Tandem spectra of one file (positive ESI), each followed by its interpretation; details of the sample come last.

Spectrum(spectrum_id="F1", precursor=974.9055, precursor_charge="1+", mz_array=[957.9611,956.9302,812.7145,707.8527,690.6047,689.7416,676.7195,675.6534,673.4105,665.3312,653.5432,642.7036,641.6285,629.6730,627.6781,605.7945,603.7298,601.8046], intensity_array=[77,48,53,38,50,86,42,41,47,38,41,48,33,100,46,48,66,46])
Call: Tentative composition C62H120NO6+. Retention 70.4 min.

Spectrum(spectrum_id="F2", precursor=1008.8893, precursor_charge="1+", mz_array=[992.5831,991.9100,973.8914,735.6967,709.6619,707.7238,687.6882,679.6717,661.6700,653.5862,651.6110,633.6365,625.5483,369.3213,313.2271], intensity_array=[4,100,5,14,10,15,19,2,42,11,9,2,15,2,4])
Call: Tentative composition C65H118NO6+. This scan alone may not settle the call. Retention 71.2 min.

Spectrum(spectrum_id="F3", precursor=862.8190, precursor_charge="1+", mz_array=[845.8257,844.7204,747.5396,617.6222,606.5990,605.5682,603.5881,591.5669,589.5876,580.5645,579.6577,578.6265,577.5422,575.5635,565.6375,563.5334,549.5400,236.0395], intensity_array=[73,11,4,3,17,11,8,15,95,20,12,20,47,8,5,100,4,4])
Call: Tentative composition C55H108NO5+. Retention 70.9 min.

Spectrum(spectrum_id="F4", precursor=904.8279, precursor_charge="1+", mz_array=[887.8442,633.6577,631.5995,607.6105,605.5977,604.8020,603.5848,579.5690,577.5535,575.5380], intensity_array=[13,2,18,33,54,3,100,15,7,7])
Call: Tentative composition C57H110NO6+. Retention 70.9 min.

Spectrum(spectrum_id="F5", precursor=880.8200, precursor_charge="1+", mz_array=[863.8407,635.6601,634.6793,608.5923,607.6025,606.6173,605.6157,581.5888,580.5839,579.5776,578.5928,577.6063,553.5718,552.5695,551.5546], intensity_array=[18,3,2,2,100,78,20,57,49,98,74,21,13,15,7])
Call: Tentative composition C55H108NO6+. The selected precursor is its M+2 isotope peak. Retention 70.4 min.

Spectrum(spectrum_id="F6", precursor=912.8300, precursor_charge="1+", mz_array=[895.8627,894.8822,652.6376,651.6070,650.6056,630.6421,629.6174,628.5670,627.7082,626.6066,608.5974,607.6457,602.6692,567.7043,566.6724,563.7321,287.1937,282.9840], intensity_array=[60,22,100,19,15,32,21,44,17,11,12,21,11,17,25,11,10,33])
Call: Tentative composition C59H110NO5+. This scan alone may not settle the call. Retention 70.6 min.

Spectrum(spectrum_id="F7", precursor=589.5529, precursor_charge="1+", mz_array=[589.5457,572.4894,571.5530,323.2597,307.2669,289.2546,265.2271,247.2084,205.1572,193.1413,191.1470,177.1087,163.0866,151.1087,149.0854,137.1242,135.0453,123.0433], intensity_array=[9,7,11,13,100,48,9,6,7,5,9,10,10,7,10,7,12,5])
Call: Tentative composition C39H73O3+. This scan alone may not settle the call. Much of the strong signal is not assigned to this ion. Retention 70.9 min.

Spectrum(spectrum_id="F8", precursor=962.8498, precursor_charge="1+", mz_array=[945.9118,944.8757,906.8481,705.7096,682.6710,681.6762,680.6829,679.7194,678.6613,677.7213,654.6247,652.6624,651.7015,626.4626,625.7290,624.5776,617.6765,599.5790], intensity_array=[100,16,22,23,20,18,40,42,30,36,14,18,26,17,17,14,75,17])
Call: Tentative composition C63H112NO5+. Another ion of the same compound would help confirm this. Retention 70.3 min.

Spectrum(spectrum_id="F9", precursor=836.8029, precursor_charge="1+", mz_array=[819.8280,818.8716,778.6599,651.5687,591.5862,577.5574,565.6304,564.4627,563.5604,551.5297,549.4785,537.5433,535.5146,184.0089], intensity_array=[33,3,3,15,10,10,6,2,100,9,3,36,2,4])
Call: Tentative composition C53H106NO5+. This scan alone may not settle the call. Confidence 0.75. Retention 71.2 min.

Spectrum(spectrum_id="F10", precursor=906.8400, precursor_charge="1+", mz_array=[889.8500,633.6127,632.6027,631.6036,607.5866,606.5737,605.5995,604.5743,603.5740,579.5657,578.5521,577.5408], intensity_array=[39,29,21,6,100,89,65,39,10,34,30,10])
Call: Tentative composition C57H112NO6+. This scan alone may not settle the call. Retention 70.1 min.

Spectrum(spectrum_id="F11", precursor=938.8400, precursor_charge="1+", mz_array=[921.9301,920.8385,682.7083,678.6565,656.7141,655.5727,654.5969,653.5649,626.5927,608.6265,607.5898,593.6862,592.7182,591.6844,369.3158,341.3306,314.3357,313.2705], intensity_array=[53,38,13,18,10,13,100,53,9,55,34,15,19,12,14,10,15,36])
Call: Tentative composition C61H110NO5+. The selected precursor is its M+2 isotope peak. Retention 70.4 min.

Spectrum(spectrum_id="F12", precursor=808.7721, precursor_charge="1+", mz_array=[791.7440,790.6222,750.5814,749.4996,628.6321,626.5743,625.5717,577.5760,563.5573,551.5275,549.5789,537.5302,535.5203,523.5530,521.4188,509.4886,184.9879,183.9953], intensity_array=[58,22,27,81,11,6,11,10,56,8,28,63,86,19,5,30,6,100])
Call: Tentative composition C51H102NO5+. Retention 70.0 min.

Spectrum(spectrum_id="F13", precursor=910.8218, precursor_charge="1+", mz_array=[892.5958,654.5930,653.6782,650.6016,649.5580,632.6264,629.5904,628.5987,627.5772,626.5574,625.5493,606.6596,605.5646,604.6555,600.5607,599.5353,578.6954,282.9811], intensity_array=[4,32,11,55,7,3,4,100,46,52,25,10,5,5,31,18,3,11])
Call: Tentative composition C59H108NO5+. This scan alone may not settle the call. Confidence 0.76. Retention 70.1 min.
Peaks:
- 654.5930 C44H78O3+•
- 653.6782 C43H89O3+
- 628.5987 C42H78NO2+
- 605.5646 C43H73O+
- 599.5353 C40H71O3+

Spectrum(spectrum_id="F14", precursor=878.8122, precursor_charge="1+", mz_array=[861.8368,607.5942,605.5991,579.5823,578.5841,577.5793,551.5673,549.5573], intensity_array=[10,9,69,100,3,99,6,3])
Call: Tentative composition C55H108NO6+. This scan alone may not settle the call. Retention 71.2 min.

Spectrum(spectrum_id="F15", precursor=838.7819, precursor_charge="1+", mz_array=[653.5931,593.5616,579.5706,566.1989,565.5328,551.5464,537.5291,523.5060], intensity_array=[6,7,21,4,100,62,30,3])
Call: Tentative composition C52H104NO6+. Retention 70.5 min.

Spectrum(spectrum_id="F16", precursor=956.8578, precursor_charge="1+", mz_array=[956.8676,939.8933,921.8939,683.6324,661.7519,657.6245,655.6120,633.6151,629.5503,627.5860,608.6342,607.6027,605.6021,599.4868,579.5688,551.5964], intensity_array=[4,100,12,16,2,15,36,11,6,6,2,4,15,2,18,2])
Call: Tentative composition C61H114NO6+. This scan alone may not settle the call. Retention 70.9 min.

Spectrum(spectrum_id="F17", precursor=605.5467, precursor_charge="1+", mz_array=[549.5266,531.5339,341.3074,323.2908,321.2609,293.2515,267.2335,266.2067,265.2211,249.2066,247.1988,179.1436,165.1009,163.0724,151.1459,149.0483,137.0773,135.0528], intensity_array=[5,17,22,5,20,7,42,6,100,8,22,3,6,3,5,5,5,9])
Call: The ion is C39H73O4+. This scan alone may not settle the call. Retention 70.7 min.

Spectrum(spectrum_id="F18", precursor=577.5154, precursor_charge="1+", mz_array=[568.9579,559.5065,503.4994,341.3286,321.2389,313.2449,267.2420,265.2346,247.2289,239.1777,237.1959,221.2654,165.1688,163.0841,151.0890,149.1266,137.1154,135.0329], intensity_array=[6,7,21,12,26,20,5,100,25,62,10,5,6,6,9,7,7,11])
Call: The ion is C37H69O4+. This scan alone may not settle the call. Retention 71.1 min.

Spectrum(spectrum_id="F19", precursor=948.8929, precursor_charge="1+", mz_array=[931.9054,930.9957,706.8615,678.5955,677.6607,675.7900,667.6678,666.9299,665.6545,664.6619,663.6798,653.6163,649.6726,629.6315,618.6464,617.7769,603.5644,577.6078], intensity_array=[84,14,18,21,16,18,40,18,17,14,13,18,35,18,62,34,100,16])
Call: The ion is C60H118NO6+. This scan alone may not settle the call. Retention 70.7 min.

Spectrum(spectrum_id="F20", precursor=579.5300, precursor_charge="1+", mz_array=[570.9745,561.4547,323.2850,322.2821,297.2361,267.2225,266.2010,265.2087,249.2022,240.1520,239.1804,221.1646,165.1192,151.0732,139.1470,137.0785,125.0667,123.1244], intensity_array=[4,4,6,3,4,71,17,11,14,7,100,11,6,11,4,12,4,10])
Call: The ion is C37H71O4+. This scan alone may not settle the call. Retention 70.5 min.

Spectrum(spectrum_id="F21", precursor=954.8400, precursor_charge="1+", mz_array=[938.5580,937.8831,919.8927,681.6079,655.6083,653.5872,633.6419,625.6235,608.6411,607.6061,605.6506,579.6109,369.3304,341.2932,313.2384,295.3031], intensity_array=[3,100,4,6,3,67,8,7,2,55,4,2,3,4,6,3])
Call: Tentative composition C61H112NO6+. This scan alone may not settle the call. Retention 70.6 min.

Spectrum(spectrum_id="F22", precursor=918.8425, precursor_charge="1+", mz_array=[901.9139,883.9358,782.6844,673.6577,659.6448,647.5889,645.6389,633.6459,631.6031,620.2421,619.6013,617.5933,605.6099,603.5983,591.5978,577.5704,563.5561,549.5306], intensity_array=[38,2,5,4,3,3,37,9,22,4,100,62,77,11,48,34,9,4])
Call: Tentative composition C58H112NO6+. This scan alone may not settle the call. Retention 70.7 min.

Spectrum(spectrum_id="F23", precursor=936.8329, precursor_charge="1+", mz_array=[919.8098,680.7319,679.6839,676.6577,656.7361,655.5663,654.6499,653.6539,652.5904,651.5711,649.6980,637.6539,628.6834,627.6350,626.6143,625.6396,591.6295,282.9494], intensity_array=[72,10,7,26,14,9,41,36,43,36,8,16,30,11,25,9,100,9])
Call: Tentative composition C61H110NO5+. This scan alone may not settle the call. Confidence 0.72. Retention 70.5 min.
Peaks:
- 919.8098 C61H107O5+
- 676.6577 C44H86NO3+
- 655.5663 C43H75O4+
- 651.5711 C44H75O3+

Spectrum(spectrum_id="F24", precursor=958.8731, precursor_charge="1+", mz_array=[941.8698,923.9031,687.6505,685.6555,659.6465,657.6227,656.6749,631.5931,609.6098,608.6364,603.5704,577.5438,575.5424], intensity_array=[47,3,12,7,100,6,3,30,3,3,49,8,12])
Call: The ion is C61H116NO6+. This scan alone may not settle the call. Retention 71.2 min.

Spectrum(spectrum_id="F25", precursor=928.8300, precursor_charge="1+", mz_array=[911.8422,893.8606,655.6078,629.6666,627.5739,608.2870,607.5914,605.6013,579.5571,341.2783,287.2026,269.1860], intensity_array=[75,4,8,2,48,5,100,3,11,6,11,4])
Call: Tentative composition C59H110NO6+. Retention 70.3 min.

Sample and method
Source: Homo sapiens
Acquired on: LTQ Orbitrap Velos
Preparation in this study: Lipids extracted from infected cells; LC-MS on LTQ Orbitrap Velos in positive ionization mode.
Dose: MOI 5
Treatment: mock infection
Material: cells
Method: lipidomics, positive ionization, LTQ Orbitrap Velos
Strain: 2B4
Time: 24 h post-infection
Data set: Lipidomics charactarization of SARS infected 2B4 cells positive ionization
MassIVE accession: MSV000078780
